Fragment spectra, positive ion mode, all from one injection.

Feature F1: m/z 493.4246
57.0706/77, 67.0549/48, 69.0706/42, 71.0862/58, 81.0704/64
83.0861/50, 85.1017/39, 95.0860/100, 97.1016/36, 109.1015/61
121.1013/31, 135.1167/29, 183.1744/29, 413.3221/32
Ion formula probably C31H57O4+. Retention time: 49.4 min.
Annotated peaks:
  m/z 57.0706 C4H9+
  m/z 67.0549 C5H7+
  m/z 69.0706 C5H9+
  m/z 71.0862 C5H11+
  m/z 81.0704 C6H9+
  m/z 83.0861 C6H11+
  m/z 85.1017 C6H13+
  m/z 95.0860 C7H11+
  m/z 97.1016 C7H13+
  m/z 109.1015 C8H13+
  m/z 121.1013 C9H13+
  m/z 135.1167 C10H15+
  m/z 183.1744 C12H23O+

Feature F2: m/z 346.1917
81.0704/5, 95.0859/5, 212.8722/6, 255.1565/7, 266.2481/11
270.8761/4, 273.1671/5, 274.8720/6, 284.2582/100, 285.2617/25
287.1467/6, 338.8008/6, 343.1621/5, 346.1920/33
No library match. No formula scored well. Small ions: 95.0859 C7H11+, 81.0704 C6H9+. Retention time: 46.5 min.

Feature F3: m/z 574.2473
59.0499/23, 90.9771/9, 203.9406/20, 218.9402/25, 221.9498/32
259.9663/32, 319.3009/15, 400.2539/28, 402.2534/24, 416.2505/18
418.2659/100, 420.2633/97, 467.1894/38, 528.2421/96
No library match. No formula scored well. Small ions: 59.0499 C3H7O+. Retention time: 39.6 min.

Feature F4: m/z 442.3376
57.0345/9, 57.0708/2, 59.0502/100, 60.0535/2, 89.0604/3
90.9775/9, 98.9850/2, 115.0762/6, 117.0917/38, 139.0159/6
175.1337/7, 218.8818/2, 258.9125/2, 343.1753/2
[M+NH4]+ of C21H44O8; best candidate, uncertain: PPG (7), CC(O)COC(C)COC(C)COC(C)COC(C)COC(C)COC(C)CO. Another ion of the same compound would help confirm this. (p = 0.56). Retention time: 31.0 min.
Annotated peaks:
  m/z 57.0345 C3H5O+
  m/z 59.0502 C3H7O+
  m/z 115.0762 C6H11O2+
  m/z 117.0917 C6H13O2+
  m/z 175.1337 C9H19O3+

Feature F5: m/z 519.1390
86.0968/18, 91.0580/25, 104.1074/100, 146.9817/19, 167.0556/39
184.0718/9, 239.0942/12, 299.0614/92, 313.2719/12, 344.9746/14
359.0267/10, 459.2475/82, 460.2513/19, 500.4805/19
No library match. No formula scored well. Small ions: 104.1074 C5H14NO+, 86.0968 C5H12N+. Often a marker: 104.1074 (choline); isomers are possible. Retention time: 24.5 min.

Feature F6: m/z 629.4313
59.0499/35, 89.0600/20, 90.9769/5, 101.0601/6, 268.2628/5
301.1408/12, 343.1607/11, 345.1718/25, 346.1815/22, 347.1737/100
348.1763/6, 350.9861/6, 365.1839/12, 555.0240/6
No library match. No formula scored well. Small ions: 101.0601 C5H9O2+, 89.0600 C4H9O2+. Often a marker: 89.0600 (polyethylene glycol unit); isomers are possible. Retention time: 34.1 min.

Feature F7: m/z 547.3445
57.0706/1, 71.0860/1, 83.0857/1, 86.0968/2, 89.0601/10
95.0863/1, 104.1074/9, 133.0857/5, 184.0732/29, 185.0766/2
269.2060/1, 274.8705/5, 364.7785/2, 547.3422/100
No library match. No formula scored well. Small ions: 104.1074 C5H14NO+, 89.0601 C4H9O2+, 86.0968 C5H12N+, 83.0857 C6H11+. Often a marker: 104.1074 (choline), 89.0601 (polyethylene glycol unit); isomers are possible. Retention time: 24.1 min.

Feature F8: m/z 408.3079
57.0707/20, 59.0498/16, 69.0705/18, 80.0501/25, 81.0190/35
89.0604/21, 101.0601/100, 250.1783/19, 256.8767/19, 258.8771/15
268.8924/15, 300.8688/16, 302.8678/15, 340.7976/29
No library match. No formula scored well. Small ions: 101.0601 C5H9O2+, 89.0604 C4H9O2+, 80.0501 C5H6N+, 69.0705 C5H9+, 59.0498 C3H7O+. Often a marker: 89.0604 (polyethylene glycol unit); isomers are possible. Retention time: 47.7 min.

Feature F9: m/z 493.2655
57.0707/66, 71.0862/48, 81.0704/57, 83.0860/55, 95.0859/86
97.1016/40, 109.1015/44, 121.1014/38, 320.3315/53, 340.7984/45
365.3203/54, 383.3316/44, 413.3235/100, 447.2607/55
Ion formula probably C24H37N4O7+. This spectrum alone may not be enough to confirm it. (p = 0.56). Retention time: 48.7 min.
Annotated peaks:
  m/z 57.0707 C4H9+
  m/z 71.0862 C5H11+
  m/z 81.0704 C6H9+
  m/z 83.0860 C6H11+
  m/z 95.0859 C7H11+
  m/z 97.1016 C7H13+
  m/z 109.1015 C8H13+
  m/z 121.1014 C9H13+
  m/z 447.2607 C23H35N4O5+ (loss of CH2O2)

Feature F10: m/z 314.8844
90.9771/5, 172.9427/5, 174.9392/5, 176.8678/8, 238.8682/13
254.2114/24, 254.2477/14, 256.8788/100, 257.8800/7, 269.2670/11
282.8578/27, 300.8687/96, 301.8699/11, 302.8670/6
Likely inorganic or metal-containing ion. (p = 0.80). Retention time: 24.0 min.

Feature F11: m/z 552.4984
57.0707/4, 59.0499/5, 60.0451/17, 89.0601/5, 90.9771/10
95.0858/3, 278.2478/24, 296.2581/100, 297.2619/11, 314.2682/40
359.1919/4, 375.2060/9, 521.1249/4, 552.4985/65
Ion formula C34H66NO4+; adduct and structure open. Retention time: 40.5 min.

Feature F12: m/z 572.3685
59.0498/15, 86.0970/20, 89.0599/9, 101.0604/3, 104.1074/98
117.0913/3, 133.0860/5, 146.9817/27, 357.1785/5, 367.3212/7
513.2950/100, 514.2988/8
Ion formula C28H56NNaO7P+; adduct and structure open. Likely class: Glycerophospholipids. (p = 0.99). Retention time: 32.4 min.
Annotated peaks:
  m/z 59.0498 C3H7O+
  m/z 86.0970 C5H12N+
  m/z 104.1074 C5H14NO+
  m/z 146.9817 C2H5NaO4P+
  m/z 367.3212 C23H43O3+

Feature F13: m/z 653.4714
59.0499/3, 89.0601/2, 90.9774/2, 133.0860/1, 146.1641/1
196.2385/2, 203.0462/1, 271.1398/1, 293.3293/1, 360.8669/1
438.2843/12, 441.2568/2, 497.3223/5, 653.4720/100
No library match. No formula scored well. Small ions: 133.0860 C6H13O3+, 89.0601 C4H9O2+. Retention time: 37.5 min.

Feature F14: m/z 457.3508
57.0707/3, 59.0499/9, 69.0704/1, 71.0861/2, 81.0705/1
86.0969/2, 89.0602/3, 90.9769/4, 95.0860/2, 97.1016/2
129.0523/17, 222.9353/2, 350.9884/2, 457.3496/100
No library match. No formula scored well. Small ions: 97.1016 C7H13+, 95.0860 C7H11+, 89.0602 C4H9O2+, 86.0969 C5H12N+, 81.0705 C6H9+, 71.0861 C5H11+, 69.0704 C5H9+. Often a marker: 89.0602 (polyethylene glycol unit); isomers are possible. Retention time: 49.8 min.

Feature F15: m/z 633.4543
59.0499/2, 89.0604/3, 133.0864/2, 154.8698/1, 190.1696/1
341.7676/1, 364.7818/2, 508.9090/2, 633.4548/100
Ion C32H66NaO10+, likely [M+Na]+ of C32H66O10; structure open. Another ion of the same compound would help confirm this. (p = 0.80). Retention time: 30.7 min.
Annotated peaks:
  m/z 59.0499 C3H7O+
  m/z 89.0604 C4H9O2+
  m/z 133.0864 C6H13O3+
  m/z 633.4548 precursor

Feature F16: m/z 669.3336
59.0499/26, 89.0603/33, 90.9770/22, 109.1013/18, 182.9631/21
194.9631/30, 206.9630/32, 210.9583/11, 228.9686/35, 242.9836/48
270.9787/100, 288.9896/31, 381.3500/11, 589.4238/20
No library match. No formula scored well. Small ions: 109.1013 C8H13+, 89.0603 C4H9O2+, 59.0499 C3H7O+. Often a marker: 89.0603 (polyethylene glycol unit); isomers are possible. Retention time: 42.8 min.

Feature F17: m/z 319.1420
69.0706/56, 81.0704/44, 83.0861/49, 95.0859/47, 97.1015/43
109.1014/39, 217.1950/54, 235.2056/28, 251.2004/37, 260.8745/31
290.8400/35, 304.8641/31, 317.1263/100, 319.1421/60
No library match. No formula scored well. Small ions: 109.1014 C8H13+, 97.1015 C7H13+, 95.0859 C7H11+, 83.0861 C6H11+, 81.0704 C6H9+, 69.0706 C5H9+. Retention time: 27.2 min.

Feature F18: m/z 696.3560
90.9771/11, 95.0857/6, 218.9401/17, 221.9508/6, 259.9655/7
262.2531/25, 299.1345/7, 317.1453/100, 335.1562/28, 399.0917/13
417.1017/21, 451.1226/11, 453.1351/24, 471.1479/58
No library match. No formula scored well. Small ions: 95.0857 C7H11+. Retention time: 50.0 min.

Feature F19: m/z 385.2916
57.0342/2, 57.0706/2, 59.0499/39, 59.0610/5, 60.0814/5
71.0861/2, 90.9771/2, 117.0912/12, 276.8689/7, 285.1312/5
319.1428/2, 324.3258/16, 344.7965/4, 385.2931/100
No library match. No formula scored well. Small ions: 117.0912 C6H13O2+, 60.0814 C3H10N+, 59.0610 C2H7N2+. Retention time: 27.8 min.

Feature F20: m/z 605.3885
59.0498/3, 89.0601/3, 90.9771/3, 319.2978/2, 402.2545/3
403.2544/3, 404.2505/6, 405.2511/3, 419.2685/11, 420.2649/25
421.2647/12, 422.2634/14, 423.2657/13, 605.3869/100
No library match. No formula scored well. Small ions: 89.0601 C4H9O2+, 59.0498 C3H7O+. Retention time: 39.7 min.

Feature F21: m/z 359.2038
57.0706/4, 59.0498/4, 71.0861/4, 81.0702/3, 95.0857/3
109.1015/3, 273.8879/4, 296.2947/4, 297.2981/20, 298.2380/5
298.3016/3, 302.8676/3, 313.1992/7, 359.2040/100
Ion formula probably C16H32NaO7+. This spectrum alone may not be enough to confirm it. Retention time: 35.5 min.

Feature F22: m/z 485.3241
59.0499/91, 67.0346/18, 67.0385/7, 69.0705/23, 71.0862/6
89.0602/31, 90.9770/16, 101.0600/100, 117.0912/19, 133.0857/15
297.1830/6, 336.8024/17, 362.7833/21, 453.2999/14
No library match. No formula scored well. Losses from the precursor: CH4O to 453.2999. Small ions: 117.0912 C6H13O2+, 101.0600 C5H9O2+, 89.0602 C4H9O2+, 71.0862 C5H11+, 69.0705 C5H9+. Often a marker: 89.0602 (polyethylene glycol unit); isomers are possible. Retention time: 45.0 min.

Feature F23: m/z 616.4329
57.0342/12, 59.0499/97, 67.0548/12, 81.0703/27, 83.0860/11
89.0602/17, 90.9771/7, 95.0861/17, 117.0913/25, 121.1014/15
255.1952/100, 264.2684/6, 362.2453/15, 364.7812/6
Ion formula probably C33H63NO7P+. Another ion of the same compound would help confirm this. (p = 0.83). Retention time: 49.0 min.
Annotated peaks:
  m/z 57.0342 C3H5O+
  m/z 59.0499 C3H7O+
  m/z 67.0548 C5H7+
  m/z 81.0703 C6H9+
  m/z 83.0860 C6H11+
  m/z 95.0861 C7H11+
  m/z 117.0913 C6H13O2+
  m/z 121.1014 C9H13+
  m/z 362.2453 C22H34O4+•

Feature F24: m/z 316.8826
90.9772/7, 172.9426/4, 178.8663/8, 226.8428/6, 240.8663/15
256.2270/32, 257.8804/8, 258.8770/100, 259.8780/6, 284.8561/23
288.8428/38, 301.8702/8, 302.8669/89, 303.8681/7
Likely inorganic or metal-containing ion. (p = 0.80). Retention time: 43.7 min.

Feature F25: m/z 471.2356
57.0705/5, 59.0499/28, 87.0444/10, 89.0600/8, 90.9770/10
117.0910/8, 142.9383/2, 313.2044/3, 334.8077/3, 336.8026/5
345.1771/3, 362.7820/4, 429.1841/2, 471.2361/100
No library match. No formula scored well. Small ions: 117.0910 C6H13O2+, 89.0600 C4H9O2+, 87.0444 C4H7O2+, 57.0705 C4H9+. Often a marker: 89.0600 (polyethylene glycol unit); isomers are possible. Retention time: 34.1 min.

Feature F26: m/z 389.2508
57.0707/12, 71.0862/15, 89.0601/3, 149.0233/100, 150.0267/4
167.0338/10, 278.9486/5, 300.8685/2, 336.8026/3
Ion formula probably C18H38NaO7+. Possibly formed in the source. Retention time: 30.9 min.

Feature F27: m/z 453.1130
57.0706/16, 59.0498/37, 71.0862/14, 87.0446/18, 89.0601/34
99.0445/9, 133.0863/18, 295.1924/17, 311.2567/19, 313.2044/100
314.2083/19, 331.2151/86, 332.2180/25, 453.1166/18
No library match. No formula scored well. Small ions: 133.0863 C6H13O3+, 99.0445 C5H7O2+, 89.0601 C4H9O2+, 87.0446 C4H7O2+, 71.0862 C5H11+, 59.0498 C3H7O+, 57.0706 C4H9+. Often a marker: 133.0863 (polyethylene glycol unit), 89.0601 (polyethylene glycol unit); isomers are possible. Retention time: 32.6 min.

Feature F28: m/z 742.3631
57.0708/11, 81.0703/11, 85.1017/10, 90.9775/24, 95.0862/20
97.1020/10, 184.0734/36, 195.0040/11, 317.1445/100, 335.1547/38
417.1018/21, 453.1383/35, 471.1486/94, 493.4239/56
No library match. No formula scored well. Small ions: 97.1020 C7H13+, 95.0862 C7H11+, 85.1017 C6H13+, 81.0703 C6H9+. Retention time: 49.2 min.

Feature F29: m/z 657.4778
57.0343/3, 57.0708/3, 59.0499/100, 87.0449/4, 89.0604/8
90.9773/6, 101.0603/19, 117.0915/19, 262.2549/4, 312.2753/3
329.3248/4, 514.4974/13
[M+H]+ of C33H68O12, probably PPG (11), CC(O)COC(C)COC(C)COC(C)COC(C)COC(C)COC(C)COC(C)COC(C)COC(C)COC(C)CO. Likely class: Organooxygen compounds. (p = 0.87). Retention time: 35.4 min.
Annotated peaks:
  m/z 59.0499 C3H7O+
  m/z 89.0604 C4H9O2+ from *COC(C)CO
  m/z 101.0603 C5H9O2+
  m/z 117.0915 C6H13O2+
Ranked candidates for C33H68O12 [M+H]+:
  PPG (11), CC(O)COC(C)COC(C)COC(C)COC(C)COC(C)COC(C)COC(C)COC(C)COC(C)COC(C)CO, p=0.87
  none of these, p=0.13

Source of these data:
Organism: Vulcanidas insolatus
Acquired on: Q Exactive
Study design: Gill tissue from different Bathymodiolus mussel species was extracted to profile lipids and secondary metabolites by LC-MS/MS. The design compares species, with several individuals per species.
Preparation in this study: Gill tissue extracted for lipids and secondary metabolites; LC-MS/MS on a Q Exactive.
Material: gill tissue
Title: Bathymodiolus comp
Repository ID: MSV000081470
